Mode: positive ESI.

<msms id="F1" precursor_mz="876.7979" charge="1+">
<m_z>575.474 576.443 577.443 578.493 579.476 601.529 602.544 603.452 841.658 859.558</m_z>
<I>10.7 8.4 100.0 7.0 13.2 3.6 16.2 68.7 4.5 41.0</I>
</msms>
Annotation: Best ion formula, uncertain: C55H106NO6+. Some main peaks are unassigned, so the spectrum may be mixed. tR 1737 s.

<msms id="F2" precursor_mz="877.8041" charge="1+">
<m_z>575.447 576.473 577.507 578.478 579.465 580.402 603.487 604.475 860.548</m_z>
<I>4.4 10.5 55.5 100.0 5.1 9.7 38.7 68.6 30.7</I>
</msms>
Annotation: Best ion formula, uncertain: C55H106NO6+. The selected precursor is its M+1 isotope peak. Confidence 0.61. tR 1806 s.

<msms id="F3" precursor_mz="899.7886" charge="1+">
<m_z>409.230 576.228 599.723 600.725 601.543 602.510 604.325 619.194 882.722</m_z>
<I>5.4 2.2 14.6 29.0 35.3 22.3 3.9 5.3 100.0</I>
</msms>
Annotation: Best ion formula, uncertain: C57H104NO6+. The selected precursor is its M+1 isotope peak. tR 1723 s.

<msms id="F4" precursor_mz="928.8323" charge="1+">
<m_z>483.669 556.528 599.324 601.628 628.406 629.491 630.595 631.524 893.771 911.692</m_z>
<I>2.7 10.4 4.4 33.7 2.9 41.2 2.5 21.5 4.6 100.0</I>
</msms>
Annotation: Best ion formula, uncertain: C59H110NO6+. Some main peaks are unassigned, so the spectrum may be mixed. tR 1786 s.

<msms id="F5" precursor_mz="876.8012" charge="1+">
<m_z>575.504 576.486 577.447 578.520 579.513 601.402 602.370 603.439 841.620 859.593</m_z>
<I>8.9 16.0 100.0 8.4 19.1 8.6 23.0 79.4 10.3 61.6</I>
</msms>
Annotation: Best ion formula, uncertain: C55H106NO6+. Some main peaks are unassigned, so the spectrum may be mixed. tR 1872 s.

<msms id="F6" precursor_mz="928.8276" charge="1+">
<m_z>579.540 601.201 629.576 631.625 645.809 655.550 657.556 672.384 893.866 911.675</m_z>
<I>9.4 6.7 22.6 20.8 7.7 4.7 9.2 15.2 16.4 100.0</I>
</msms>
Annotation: Best ion formula, uncertain: C59H110NO6+. A better scan would help confirm this. Some main peaks are unassigned, so the spectrum may be mixed. tR 1710 s.

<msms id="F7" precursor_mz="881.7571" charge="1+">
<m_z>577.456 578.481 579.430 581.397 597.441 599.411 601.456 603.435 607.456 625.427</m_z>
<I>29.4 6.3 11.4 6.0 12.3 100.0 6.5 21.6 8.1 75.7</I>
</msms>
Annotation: Best ion formula, uncertain: C55H102NaO6+. Another ion of the same compound would help confirm this. Some main peaks are unassigned, so the spectrum may be mixed. tR 1853 s.

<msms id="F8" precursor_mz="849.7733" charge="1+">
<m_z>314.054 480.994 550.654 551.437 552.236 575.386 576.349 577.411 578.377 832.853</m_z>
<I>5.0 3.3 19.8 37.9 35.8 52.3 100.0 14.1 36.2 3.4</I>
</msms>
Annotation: Best ion formula, uncertain: C53H102NO6+. The selected precursor is its M+1 isotope peak. tR 1828 s.

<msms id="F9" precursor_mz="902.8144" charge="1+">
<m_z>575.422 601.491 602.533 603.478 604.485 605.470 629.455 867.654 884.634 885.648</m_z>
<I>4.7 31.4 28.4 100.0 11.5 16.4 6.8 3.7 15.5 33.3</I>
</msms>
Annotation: Best ion formula, uncertain: C57H108NO6+. Some main peaks are unassigned, so the spectrum may be mixed. tR 1735 s.

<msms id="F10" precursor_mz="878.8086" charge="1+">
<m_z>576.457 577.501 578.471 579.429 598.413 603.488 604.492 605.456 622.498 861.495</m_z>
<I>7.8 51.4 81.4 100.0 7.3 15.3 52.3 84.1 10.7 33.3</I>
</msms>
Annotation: Best ion formula, uncertain: C55H108NO6+. A better scan would help confirm this. Some main peaks are unassigned, so the spectrum may be mixed. tR 1760 s.

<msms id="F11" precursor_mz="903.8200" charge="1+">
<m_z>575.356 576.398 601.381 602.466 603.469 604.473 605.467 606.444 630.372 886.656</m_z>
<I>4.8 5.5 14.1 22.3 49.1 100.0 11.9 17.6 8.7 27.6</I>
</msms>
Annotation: Best ion formula, uncertain: C57H108NO6+. The selected precursor is its M+1 isotope peak. tR 1797 s.

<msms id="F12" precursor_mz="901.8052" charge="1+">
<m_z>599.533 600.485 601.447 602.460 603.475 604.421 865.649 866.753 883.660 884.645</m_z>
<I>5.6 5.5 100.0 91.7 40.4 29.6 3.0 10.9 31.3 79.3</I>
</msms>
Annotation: Best ion formula, uncertain: C57H106NO6+. The selected precursor is its M+1 isotope peak. tR 1786 s.

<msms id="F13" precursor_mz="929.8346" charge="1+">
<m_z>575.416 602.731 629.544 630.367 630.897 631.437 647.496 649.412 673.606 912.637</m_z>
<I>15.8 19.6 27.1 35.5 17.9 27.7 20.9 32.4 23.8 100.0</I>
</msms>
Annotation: Best ion formula, uncertain: C59H110NO6+. The selected precursor is its M+1 isotope peak. tR 1741 s.

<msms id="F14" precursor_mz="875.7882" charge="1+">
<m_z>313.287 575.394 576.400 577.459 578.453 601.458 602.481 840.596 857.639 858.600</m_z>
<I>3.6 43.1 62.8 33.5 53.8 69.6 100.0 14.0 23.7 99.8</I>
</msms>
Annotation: Best ion formula, uncertain: C55H104NO6+. The selected precursor is its M+1 isotope peak. tR 1782 s.

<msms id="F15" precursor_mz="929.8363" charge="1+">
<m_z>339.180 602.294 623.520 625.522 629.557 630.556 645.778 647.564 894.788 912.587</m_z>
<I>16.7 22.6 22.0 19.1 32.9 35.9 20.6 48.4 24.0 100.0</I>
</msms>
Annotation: Best ion formula, uncertain: C59H110NO6+. The selected precursor is its M+1 isotope peak. Confidence 0.57. tR 1729 s.

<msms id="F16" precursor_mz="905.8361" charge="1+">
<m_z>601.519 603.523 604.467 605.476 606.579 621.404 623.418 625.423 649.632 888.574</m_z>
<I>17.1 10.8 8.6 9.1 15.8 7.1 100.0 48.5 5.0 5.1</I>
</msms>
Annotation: Best ion formula, uncertain: C57H110NO6+. The selected precursor is its M+1 isotope peak. tR 1729 s.

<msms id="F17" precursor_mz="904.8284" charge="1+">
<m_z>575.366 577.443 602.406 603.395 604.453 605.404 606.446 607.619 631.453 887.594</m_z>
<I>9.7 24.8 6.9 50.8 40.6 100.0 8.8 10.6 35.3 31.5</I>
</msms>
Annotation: Best ion formula, uncertain: C57H110NO6+. A better scan would help confirm this. Some main peaks are unassigned, so the spectrum may be mixed. tR 1807 s.

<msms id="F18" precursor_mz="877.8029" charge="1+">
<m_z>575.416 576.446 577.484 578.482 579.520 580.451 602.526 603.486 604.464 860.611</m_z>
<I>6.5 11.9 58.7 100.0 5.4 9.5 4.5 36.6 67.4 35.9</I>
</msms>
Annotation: Best ion formula, uncertain: C55H106NO6+. The selected precursor is its M+1 isotope peak. Confidence 0.65. tR 1743 s.

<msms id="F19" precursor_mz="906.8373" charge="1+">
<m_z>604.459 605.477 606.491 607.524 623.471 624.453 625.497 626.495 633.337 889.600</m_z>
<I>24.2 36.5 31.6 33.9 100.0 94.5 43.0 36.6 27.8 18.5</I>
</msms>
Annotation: Best ion formula, uncertain: C57H110NO6+. The selected precursor is its M+2 isotope peak. tR 1825 s.

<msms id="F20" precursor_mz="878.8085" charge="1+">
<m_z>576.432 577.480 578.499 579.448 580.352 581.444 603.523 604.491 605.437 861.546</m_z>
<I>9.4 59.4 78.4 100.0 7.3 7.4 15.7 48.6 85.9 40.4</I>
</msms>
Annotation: Best ion formula, uncertain: C55H106NO6+. The selected precursor is its M+2 isotope peak. tR 1774 s.

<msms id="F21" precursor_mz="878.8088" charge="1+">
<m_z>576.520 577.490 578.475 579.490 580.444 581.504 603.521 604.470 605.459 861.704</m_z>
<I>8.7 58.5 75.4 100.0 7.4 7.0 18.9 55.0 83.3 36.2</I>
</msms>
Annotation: Best ion formula, uncertain: C55H106NO6+. The selected precursor is its M+2 isotope peak. tR 1779 s.

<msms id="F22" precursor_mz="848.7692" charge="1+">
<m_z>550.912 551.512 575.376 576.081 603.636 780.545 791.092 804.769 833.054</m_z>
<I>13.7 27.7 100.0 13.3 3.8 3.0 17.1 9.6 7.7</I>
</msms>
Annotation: Best ion formula, uncertain: C53H102NO6+. Some main peaks are unassigned, so the spectrum may be mixed. tR 1863 s.

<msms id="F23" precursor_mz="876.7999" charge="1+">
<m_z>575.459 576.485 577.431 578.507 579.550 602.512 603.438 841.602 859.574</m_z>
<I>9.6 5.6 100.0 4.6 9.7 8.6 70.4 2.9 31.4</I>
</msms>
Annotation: Best ion formula, uncertain: C55H106NO6+. A better scan would help confirm this. Some main peaks are unassigned, so the spectrum may be mixed. tR 1801 s.

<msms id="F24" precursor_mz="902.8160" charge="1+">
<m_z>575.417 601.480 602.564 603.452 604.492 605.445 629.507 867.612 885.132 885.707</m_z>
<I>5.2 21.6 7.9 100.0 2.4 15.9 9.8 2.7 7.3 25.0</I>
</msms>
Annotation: Best ion formula, uncertain: C57H108NO6+. Some main peaks are unassigned, so the spectrum may be mixed. tR 1804 s.

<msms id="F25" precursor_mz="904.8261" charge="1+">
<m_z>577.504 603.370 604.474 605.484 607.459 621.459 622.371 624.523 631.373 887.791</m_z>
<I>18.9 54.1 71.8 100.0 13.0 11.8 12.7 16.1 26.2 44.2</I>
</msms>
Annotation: Best ion formula, uncertain: C57H110NO6+. A better scan would help confirm this. Some main peaks are unassigned, so the spectrum may be mixed. tR 1740 s.

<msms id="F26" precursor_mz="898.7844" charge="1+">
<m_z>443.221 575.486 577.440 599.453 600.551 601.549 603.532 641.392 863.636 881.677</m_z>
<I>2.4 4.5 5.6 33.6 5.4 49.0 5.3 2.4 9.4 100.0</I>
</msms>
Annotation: Best ion formula, uncertain: C57H104NO6+. Some main peaks are unassigned, so the spectrum may be mixed. tR 1728 s.

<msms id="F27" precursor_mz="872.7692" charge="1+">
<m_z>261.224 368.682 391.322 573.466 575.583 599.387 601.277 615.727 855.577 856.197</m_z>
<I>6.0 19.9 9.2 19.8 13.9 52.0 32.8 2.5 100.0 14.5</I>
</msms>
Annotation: Best ion formula, uncertain: C55H102NO6+. Some main peaks are unassigned, so the spectrum may be mixed. tR 1715 s.

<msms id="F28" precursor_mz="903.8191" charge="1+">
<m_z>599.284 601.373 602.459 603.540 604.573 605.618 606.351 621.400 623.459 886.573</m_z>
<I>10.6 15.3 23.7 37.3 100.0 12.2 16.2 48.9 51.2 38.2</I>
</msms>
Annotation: Best ion formula, uncertain: C57H108NO6+. The selected precursor is its M+1 isotope peak. tR 1730 s.

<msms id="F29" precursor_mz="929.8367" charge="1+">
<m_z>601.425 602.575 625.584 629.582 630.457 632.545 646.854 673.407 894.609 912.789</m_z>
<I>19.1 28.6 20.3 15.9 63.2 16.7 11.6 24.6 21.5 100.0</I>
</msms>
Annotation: Best ion formula, uncertain: C59H110NO6+. The selected precursor is its M+1 isotope peak. tR 1713 s.

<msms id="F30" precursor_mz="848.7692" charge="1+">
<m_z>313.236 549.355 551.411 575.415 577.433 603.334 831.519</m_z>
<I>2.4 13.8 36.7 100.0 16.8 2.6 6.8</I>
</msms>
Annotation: Best ion formula, uncertain: C53H102NO6+. A better scan would help confirm this. Some main peaks are unassigned, so the spectrum may be mixed. tR 1793 s.

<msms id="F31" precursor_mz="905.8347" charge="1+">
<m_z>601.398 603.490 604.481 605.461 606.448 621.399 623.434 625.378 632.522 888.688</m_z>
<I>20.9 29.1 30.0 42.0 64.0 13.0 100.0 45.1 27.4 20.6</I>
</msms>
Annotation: Best ion formula, uncertain: C57H110NO6+. The selected precursor is its M+1 isotope peak. tR 1807 s.

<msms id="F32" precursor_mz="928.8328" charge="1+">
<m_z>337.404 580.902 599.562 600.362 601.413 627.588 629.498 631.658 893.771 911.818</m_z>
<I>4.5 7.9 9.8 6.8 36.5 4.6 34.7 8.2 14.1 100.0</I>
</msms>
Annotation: Best ion formula, uncertain: C59H110NO6+. tR 1808 s.

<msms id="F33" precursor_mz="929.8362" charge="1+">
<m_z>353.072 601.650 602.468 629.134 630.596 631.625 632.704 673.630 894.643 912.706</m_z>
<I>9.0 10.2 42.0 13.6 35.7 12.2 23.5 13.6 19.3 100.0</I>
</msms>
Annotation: Best ion formula, uncertain: C59H110NO6+. The selected precursor is its M+1 isotope peak. tR 1758 s.

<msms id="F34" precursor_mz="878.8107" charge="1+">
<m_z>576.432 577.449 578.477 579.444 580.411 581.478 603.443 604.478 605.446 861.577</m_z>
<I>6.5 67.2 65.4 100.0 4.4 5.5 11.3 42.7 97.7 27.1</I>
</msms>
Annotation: Best ion formula, uncertain: C55H106NO6+. The selected precursor is its M+2 isotope peak. tR 1839 s.

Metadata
Organism or sample type: Mus musculus
Mass spectrometer: LTQ-FT Thermo Scientific
Study design: Lipid droplets were isolated from hepatocytes of mice that were fed normal chow, fasted, or fed a high-fat diet. Lipidomic profiles of triacylglycerols and phospholipids were compared to see how nutritional stress changes the lipid droplet lipidome.
Sample: treatment: fasted, normal chow diet; method: phospholipid positive mode LC-MS, FT-ICR; genotype: wild type; material: hepatocyte lipid droplets
Data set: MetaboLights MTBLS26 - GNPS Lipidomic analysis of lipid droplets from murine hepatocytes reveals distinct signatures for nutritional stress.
